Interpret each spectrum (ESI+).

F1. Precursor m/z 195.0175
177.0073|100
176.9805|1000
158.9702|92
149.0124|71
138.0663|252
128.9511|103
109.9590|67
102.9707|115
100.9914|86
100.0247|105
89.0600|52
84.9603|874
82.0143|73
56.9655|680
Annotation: Likely inorganic or metal-containing ion. Confidence 0.80. Eluted at 245 s.

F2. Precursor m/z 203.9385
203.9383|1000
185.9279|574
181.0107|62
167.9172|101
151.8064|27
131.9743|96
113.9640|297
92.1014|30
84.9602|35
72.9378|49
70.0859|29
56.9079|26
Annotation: Likely inorganic or metal-containing ion. Confidence 0.80. Eluted at 246 s.

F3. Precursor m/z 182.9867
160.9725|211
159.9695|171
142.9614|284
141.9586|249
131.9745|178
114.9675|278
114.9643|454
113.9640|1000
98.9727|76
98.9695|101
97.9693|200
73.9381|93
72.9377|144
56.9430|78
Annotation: Likely inorganic or metal-containing ion. Confidence 0.80. Eluted at 246 s.

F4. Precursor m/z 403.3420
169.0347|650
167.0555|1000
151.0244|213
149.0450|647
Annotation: Likely siloxane background ion. Confidence 0.95. Eluted at 246 s.

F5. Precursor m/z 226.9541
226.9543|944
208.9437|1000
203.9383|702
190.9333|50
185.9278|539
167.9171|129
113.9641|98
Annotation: Likely inorganic or metal-containing ion. Confidence 0.80. Eluted at 246 s.

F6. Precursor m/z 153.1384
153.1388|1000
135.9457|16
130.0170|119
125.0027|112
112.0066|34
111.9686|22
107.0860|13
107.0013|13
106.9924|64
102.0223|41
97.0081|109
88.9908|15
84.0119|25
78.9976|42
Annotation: The ion is C9H17N2+. This ion alone may not settle the call. Eluted at 247 s.

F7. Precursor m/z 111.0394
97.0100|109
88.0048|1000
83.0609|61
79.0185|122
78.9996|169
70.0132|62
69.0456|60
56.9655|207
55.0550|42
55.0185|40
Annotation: Not annotated. Eluted at 248 s.

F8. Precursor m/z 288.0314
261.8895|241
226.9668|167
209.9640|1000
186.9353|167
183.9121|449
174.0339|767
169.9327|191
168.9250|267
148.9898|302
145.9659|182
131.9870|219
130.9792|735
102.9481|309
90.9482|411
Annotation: Likely inorganic or metal-containing ion. Confidence 0.80. Eluted at 253 s.

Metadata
Acquired on: Q Exactive
Method: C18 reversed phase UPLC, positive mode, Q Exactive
Run type: blank
Study: Massive Cotton pos gutcontent faeces
Accession: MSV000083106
